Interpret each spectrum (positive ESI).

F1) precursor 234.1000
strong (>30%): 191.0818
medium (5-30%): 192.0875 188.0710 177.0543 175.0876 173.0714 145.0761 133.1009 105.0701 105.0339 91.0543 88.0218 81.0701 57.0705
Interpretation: Fragments with one fitting formula: 145.0761 C9H9N2+, 105.0701 C8H9+, 91.0543 C7H7+, 81.0701 C6H9+, 57.0705 C4H9+. Elutes at 22 s.

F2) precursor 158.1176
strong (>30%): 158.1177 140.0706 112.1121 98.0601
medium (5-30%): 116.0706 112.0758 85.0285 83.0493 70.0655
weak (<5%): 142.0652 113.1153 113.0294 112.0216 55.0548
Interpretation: Likely formula C8H15NO2 ([M+H]+, ion C8H16NO2+). This scan alone may not settle the call. Elutes at 33 s.
Annotated peaks: 158.1177 = precursor; 116.0706 = C5H10NO2+ (loss of C3H6); 112.1121 = C7H14N+ (loss of CH2O2); 112.0758 = C6H10NO+ (loss of C2H6O); 98.0601 = C5H8NO+ (loss of C3H8O); 85.0285 = C4H5O2+ (loss of C4H11N); 83.0493 = C5H7O+ (loss of C3H9NO); 70.0655 = C4H8N+ (loss of C4H8O2)

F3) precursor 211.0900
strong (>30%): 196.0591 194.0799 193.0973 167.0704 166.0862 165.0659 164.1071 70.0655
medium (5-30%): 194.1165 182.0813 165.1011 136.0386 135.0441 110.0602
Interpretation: Fragments with one fitting formula: 164.1071 C10H14NO+, 110.0602 C6H8NO+, 70.0655 C4H8N+. Elutes at 34 s.

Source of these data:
Source: Homo sapiens
Instrument: Q Exactive
This injection: method: C18 positive ESI, Q Exactive; extract: methanol; material: urine; clinical group: healthy
Project: Amerindians UrbanizationGradient
